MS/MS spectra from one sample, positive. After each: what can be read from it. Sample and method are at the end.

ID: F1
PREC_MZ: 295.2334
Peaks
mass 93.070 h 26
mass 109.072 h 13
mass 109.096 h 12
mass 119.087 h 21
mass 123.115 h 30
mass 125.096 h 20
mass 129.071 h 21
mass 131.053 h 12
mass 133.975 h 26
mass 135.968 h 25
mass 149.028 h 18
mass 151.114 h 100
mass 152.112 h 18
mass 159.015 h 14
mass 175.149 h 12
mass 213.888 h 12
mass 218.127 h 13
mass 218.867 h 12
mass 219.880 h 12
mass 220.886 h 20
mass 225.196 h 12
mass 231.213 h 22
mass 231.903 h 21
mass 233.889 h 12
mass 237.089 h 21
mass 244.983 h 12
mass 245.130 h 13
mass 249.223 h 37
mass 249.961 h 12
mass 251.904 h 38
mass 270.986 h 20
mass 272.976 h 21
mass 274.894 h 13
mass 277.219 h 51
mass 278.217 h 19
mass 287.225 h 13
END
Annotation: Losses from the precursor: H2O to 277.219, CH2O2 to 249.223, CH2O2 + H2O to 231.213. Elutes at 14.2 min.

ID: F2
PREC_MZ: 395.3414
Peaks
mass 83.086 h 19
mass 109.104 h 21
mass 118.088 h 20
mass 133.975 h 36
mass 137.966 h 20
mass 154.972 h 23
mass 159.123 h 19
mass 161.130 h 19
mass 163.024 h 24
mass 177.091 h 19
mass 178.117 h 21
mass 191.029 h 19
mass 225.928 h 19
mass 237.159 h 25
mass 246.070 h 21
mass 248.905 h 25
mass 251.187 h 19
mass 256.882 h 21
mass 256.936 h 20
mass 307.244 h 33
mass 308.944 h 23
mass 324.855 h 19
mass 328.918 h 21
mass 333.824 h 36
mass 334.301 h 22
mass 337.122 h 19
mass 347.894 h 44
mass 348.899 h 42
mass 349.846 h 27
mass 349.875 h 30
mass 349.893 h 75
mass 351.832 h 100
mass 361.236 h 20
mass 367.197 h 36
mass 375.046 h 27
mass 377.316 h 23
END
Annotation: By mass alone: 118.088 C5H12NO2+, 83.086 C6H11+. Elutes at 14.3 min.

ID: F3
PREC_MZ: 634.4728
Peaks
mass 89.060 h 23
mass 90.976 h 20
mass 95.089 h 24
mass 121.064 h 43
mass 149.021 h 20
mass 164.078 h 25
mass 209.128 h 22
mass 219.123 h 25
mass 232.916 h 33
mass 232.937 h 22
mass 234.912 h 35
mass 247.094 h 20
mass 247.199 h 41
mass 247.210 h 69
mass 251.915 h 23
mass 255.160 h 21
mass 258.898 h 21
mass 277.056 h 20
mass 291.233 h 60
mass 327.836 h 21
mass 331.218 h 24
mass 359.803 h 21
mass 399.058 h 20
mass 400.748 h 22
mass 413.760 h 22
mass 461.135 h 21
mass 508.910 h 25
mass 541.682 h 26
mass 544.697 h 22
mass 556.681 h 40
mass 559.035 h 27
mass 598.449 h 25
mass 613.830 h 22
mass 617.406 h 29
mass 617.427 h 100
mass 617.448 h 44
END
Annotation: Formula candidates: C34H68NO7S+ (55% of fragment height). Losses from the precursor: 2 H2O to 598.449. By mass alone: 89.060 C4H9O2+. Often a marker: 89.060 (polyethylene glycol unit); isomers are possible. Elutes at 14.6 min.

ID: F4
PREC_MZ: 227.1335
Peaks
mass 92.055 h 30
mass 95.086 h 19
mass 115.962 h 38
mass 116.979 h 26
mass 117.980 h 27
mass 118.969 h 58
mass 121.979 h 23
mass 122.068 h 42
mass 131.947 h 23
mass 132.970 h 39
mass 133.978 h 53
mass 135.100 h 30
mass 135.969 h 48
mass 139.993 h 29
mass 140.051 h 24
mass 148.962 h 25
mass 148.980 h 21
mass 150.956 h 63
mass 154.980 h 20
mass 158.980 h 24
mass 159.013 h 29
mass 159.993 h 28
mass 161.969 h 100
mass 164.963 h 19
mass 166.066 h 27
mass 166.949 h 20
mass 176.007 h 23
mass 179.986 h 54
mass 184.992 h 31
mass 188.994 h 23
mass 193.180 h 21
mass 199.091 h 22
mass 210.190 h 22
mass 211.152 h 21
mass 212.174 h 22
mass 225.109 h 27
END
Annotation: By mass alone: 135.100 C6H15O3+, 95.086 C7H11+. Elutes at 14.6 min.

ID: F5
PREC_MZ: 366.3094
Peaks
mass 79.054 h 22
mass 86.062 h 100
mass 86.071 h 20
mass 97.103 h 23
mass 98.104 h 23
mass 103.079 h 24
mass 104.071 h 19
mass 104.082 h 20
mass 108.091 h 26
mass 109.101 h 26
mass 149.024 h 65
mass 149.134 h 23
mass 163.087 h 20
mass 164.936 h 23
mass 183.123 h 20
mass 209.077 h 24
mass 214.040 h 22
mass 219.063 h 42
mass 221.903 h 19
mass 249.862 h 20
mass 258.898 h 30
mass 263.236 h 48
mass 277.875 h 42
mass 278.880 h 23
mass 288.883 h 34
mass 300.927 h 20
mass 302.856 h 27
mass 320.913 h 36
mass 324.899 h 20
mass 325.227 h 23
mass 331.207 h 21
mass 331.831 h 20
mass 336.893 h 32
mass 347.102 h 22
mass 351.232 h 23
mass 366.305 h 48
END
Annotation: By mass alone: 149.134 C11H17+, 104.082 C3H10N3O+, 104.071 C4H10NO2+, 86.062 C4H8NO+. Elutes at 14.6 min.

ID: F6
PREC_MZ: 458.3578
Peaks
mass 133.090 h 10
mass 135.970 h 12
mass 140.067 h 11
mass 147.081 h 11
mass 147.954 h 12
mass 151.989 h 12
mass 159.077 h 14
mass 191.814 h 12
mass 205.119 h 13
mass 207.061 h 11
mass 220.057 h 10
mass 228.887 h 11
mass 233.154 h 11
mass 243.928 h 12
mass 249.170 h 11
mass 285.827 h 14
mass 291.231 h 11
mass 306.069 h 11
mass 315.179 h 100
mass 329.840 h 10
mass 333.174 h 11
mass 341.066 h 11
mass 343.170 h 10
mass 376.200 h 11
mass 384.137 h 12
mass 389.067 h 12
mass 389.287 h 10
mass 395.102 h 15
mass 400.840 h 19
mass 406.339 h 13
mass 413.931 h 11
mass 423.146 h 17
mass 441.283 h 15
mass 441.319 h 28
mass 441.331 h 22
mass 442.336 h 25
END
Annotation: Formula candidates: C24H48N3O5+ (43% of fragment height). Losses from the precursor: NH3 to 441.331. Elutes at 14.7 min.

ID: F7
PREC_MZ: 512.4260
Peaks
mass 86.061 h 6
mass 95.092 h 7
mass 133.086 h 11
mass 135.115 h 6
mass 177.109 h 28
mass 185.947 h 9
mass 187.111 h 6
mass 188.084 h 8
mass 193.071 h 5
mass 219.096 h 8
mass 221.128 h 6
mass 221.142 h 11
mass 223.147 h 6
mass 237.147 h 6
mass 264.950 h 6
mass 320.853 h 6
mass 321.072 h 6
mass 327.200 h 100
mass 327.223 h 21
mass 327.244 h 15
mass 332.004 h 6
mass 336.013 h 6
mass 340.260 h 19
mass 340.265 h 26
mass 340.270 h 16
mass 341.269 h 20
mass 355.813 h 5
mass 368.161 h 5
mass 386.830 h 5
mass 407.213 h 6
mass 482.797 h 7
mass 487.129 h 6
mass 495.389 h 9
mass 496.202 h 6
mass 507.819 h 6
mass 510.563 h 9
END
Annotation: Tentative composition C26H58NO8+. A better scan would help confirm this. Elutes at 14.8 min.

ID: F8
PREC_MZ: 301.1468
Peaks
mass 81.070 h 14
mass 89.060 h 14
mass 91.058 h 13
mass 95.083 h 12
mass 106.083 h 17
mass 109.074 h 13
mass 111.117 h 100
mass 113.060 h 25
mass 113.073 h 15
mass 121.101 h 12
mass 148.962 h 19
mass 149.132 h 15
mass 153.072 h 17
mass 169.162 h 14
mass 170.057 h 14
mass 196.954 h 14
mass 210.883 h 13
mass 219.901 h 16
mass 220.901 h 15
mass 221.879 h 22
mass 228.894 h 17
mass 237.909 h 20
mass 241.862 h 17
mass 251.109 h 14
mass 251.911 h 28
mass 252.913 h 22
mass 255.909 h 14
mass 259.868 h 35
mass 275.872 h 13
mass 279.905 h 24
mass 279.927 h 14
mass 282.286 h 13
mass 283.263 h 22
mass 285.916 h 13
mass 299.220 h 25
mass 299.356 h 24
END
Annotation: By mass alone: 111.117 C8H15+, 89.060 C4H9O2+. Elutes at 14.9 min.

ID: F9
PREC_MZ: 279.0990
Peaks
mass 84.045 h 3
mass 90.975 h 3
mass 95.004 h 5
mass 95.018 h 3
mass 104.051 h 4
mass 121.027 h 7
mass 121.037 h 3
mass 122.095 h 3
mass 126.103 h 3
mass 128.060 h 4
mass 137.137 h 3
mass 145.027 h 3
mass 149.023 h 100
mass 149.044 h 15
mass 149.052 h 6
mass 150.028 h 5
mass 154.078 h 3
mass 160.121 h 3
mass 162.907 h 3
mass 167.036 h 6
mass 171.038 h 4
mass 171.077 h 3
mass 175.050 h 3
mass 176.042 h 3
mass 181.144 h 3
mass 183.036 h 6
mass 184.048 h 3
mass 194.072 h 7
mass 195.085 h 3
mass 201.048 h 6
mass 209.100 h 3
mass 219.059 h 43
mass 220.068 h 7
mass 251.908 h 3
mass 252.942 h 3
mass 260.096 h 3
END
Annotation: Tentative composition C18H16OP+. A better scan would help confirm this. Some main peaks are unassigned, so the spectrum may be mixed. Elutes at 14.9 min.

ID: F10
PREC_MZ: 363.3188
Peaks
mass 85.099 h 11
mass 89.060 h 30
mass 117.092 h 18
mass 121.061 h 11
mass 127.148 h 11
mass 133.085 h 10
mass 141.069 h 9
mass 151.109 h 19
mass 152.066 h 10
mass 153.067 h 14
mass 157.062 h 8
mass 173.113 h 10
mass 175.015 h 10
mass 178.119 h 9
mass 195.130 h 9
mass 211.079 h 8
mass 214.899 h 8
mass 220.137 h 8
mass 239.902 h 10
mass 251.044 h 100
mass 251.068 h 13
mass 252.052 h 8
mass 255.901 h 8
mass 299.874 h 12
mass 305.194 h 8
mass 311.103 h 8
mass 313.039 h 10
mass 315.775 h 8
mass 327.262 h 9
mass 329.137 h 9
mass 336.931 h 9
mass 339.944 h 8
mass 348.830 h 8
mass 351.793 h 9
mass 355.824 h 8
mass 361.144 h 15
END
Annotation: By mass alone: 127.148 C9H19+, 89.060 C4H9O2+. Often a marker: 89.060 (polyethylene glycol unit); isomers are possible. Elutes at 14.9 min.

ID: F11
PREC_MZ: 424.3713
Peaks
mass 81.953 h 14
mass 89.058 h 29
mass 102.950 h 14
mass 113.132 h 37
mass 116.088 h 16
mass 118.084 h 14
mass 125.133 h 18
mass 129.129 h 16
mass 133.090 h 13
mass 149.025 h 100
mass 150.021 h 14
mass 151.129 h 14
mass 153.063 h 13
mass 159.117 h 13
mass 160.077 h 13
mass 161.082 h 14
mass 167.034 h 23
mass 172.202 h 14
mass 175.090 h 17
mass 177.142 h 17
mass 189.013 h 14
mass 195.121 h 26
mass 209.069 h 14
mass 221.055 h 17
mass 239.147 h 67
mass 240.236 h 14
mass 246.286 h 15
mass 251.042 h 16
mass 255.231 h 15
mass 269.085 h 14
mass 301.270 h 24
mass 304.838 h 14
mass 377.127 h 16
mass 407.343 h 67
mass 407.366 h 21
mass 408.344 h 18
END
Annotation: Tentative composition C22H50NO6+. A better scan would help confirm this. Elutes at 14.9 min.

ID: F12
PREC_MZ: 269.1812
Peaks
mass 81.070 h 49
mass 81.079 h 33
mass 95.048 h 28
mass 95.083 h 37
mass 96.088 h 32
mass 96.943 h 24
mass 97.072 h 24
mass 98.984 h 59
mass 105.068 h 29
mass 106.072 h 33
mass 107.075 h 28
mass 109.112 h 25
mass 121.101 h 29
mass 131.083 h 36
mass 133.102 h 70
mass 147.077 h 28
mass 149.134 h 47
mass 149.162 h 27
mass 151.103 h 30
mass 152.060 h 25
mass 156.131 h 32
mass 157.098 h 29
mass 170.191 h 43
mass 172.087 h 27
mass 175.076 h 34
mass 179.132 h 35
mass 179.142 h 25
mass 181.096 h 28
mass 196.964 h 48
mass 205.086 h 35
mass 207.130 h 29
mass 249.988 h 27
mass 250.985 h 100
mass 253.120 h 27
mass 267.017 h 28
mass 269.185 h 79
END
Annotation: By mass alone: 170.191 C11H24N+, 149.134 C11H17+. Elutes at 15.0 min.

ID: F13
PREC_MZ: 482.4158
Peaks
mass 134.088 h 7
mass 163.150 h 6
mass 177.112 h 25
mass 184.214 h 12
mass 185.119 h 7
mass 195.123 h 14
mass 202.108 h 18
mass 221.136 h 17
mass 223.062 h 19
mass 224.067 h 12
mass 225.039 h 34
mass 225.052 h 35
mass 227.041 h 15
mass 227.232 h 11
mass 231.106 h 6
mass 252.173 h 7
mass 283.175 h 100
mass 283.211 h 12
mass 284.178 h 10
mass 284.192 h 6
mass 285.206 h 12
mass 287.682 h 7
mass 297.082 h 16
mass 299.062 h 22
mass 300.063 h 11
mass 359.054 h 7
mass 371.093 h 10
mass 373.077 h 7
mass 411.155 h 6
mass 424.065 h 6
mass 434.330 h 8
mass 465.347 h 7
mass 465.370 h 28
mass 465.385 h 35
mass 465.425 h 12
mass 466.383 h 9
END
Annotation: Losses from the precursor: NH3 to 465.385. By mass alone: 163.150 C12H19+. Elutes at 15.0 min.

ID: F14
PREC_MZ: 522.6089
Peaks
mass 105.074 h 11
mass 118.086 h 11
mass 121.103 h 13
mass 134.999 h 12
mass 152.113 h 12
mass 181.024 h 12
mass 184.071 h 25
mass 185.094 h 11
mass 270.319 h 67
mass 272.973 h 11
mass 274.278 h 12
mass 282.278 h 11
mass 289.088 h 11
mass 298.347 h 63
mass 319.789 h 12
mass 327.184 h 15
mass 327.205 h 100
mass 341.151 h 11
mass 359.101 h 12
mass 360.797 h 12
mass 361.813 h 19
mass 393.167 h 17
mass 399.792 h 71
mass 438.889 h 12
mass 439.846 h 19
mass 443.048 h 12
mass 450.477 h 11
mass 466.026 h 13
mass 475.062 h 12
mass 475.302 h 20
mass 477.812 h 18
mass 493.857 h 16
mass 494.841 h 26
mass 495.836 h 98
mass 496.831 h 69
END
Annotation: By mass alone: 121.103 C9H13+, 118.086 C5H12NO2+. Elutes at 15.1 min.

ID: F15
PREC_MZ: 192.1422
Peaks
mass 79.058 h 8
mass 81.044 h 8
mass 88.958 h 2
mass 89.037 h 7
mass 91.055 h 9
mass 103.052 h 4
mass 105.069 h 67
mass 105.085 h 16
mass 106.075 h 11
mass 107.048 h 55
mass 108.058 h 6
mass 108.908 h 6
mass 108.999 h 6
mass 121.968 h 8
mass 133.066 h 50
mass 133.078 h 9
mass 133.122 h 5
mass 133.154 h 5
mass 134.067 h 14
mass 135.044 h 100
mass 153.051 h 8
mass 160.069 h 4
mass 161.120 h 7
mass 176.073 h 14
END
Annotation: Tentative composition C12H18NO+. A better scan would help confirm this. (p = 0.86). Elutes at 15.1 min.
Assigned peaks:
  89.037 C7H5+ (loss of C5H13NO)
  91.055 C7H7+ (loss of C5H11NO)
  105.069 C8H9+ (loss of C4H9NO)
  107.048 C7H7O+ (loss of C5H11N)
  133.066 C9H9O+ (loss of C3H9N)

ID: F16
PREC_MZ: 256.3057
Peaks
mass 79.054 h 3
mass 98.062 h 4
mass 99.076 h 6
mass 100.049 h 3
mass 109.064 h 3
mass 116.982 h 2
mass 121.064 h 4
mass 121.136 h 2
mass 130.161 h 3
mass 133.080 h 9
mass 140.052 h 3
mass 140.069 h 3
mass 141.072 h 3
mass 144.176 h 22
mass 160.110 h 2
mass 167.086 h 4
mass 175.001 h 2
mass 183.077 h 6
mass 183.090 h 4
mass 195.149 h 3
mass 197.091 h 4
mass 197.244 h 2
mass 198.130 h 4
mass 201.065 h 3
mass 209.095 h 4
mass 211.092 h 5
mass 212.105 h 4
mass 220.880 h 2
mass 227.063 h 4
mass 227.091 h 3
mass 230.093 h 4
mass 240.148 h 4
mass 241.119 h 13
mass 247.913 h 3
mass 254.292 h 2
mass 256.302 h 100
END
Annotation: No confident match or formula. Elutes at 15.2 min.
